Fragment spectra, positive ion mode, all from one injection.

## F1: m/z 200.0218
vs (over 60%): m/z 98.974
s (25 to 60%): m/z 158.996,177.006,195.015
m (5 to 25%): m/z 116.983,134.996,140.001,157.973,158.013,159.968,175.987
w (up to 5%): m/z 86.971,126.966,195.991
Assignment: Likely calcium adduct ion: CaC6H10NO4+. Confidence 0.97. RT = 2.3 min

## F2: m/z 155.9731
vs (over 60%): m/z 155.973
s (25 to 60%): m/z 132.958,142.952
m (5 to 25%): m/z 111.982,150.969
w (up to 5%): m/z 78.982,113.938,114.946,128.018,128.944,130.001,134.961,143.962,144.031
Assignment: Likely inorganic or metal-containing ion. Confidence 0.80. RT = 2.3 min

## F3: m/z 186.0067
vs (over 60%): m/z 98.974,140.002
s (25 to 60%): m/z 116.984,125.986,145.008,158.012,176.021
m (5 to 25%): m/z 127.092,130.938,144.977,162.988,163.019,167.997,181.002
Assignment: Likely calcium adduct ion: CaC6H7N2ONa+. Confidence 0.91. RT = 2.4 min

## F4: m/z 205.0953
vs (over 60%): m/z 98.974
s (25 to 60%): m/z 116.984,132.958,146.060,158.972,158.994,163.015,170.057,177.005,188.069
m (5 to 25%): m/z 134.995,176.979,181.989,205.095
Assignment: Tentative composition C11H13N2O2+. This scan alone may not settle the call. Much of the strong signal is not assigned to this ion. RT = 2.4 min

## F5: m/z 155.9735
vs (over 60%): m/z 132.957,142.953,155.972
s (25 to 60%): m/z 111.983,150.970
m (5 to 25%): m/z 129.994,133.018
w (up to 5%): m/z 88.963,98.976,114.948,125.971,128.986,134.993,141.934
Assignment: Likely inorganic or metal-containing ion. Confidence 0.80. RT = 2.4 min

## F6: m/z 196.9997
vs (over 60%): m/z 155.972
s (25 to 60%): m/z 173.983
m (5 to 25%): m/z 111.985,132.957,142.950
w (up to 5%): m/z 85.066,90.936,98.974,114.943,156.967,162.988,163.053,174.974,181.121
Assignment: Likely inorganic or metal-containing ion. Confidence 0.80. RT = 2.5 min

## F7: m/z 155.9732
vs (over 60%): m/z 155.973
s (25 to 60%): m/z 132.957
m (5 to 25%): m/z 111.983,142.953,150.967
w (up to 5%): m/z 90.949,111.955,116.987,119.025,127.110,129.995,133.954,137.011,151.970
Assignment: Likely inorganic or metal-containing ion. Confidence 0.80. RT = 2.5 min

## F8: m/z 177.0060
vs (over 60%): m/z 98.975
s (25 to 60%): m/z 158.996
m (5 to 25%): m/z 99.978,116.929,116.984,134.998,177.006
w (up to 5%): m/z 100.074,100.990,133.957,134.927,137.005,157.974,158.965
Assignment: Likely inorganic or metal-containing ion. Confidence 0.80. RT = 2.5 min

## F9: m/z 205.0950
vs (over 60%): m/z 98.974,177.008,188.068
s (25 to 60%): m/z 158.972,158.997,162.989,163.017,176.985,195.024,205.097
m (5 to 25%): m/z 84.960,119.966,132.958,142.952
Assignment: Losses from the precursor: NH3 to 188.068. RT = 2.5 min

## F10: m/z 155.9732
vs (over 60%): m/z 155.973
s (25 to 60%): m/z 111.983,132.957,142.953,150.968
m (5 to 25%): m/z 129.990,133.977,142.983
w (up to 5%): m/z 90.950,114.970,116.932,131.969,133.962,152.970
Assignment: Likely inorganic or metal-containing ion. Confidence 0.80. RT = 2.5 min

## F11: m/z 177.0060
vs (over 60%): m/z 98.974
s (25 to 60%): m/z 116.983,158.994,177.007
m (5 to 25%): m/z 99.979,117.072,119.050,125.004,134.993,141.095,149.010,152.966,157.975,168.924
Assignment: Likely inorganic or metal-containing ion. Confidence 0.80. RT = 2.5 min

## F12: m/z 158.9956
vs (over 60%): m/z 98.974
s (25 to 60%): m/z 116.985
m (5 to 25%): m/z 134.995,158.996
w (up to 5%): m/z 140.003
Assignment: Likely inorganic or metal-containing ion. Confidence 0.80. RT = 2.5 min

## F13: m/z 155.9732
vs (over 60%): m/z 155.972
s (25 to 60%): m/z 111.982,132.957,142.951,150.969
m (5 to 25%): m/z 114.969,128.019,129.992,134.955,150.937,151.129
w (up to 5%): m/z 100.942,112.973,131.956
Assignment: Likely inorganic or metal-containing ion. Confidence 0.80. RT = 2.5 min

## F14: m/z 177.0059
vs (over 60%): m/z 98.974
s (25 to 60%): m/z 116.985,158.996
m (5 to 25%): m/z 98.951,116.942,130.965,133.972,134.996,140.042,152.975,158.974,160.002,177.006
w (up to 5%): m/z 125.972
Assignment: Likely inorganic or metal-containing ion. Confidence 0.80. RT = 2.5 min

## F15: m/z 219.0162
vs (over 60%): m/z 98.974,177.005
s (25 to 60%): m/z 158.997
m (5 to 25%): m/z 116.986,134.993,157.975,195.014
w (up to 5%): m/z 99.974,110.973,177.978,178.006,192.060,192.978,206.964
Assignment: Likely metal adduct ion. Confidence 0.79. RT = 2.5 min

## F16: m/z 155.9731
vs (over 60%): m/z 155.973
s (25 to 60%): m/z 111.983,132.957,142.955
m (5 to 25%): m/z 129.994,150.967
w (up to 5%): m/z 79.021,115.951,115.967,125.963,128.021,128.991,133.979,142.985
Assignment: Likely inorganic or metal-containing ion. Confidence 0.80. RT = 2.5 min

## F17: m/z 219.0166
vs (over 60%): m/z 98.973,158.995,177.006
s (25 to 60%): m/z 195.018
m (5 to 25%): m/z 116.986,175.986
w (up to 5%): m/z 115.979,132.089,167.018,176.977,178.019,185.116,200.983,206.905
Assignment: Likely metal adduct ion. Confidence 0.79. RT = 2.5 min

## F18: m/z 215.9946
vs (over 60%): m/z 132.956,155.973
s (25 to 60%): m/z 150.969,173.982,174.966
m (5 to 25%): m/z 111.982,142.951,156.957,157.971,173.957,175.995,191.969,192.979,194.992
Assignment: Likely inorganic or metal-containing ion. Confidence 0.80. RT = 2.6 min

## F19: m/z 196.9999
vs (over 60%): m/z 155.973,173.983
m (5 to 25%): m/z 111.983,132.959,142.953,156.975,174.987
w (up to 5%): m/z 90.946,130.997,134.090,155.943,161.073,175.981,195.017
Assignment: Likely inorganic or metal-containing ion. Confidence 0.80. RT = 2.6 min

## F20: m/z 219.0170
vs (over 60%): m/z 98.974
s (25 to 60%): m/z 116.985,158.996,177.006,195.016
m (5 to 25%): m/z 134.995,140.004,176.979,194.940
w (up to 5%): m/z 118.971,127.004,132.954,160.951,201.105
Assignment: Likely metal adduct ion. Confidence 0.79. RT = 2.6 min

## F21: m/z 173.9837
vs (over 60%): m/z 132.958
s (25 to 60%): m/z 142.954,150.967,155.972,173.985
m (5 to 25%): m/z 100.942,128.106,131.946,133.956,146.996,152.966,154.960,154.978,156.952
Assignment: Likely inorganic or metal-containing ion. Confidence 0.80. RT = 2.6 min

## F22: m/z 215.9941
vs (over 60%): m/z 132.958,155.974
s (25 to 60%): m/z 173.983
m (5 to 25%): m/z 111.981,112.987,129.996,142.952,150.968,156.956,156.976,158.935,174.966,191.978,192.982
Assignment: Likely inorganic or metal-containing ion. Confidence 0.80. RT = 2.6 min

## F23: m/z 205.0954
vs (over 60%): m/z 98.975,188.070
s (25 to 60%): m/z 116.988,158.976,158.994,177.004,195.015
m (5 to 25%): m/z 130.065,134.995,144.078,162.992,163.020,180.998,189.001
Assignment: Ion formula C11H13N2O2+; adduct and structure open. This scan alone may not settle the call. Much of the strong signal is not assigned to this ion. RT = 2.6 min

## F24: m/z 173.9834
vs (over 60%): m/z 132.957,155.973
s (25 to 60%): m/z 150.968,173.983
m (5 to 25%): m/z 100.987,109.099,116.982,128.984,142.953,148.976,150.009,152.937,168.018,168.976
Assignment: Likely inorganic or metal-containing ion. Confidence 0.80. RT = 2.6 min

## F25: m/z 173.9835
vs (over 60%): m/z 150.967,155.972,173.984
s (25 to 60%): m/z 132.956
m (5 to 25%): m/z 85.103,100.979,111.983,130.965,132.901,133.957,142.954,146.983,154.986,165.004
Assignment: Likely inorganic or metal-containing ion. Confidence 0.80. RT = 2.6 min

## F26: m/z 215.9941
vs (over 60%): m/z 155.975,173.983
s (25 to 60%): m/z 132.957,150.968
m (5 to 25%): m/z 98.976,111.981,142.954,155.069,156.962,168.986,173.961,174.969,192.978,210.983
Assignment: Likely inorganic or metal-containing ion. Confidence 0.80. RT = 2.6 min

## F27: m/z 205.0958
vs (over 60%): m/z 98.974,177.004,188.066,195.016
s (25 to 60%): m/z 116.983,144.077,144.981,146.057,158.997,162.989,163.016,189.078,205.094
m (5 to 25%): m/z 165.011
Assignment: Ion formula C11H13N2O2+; adduct and structure open. This scan alone may not settle the call. Much of the strong signal is not assigned to this ion. RT = 2.6 min

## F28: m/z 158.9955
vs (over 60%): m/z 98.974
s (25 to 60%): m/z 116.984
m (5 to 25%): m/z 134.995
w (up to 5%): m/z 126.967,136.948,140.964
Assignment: Likely inorganic or metal-containing ion. Confidence 0.80. RT = 2.7 min

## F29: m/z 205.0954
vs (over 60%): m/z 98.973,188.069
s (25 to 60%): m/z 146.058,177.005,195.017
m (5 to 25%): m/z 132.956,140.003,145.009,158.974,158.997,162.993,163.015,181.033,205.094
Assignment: Tentative composition C11H13N2O2+. This scan alone may not settle the call. Much of the strong signal is not assigned to this ion. RT = 2.7 min

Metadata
Source: Mus musculus
Instrument: maXis
Sample metadata: health: autism spectrum disorder model
Title: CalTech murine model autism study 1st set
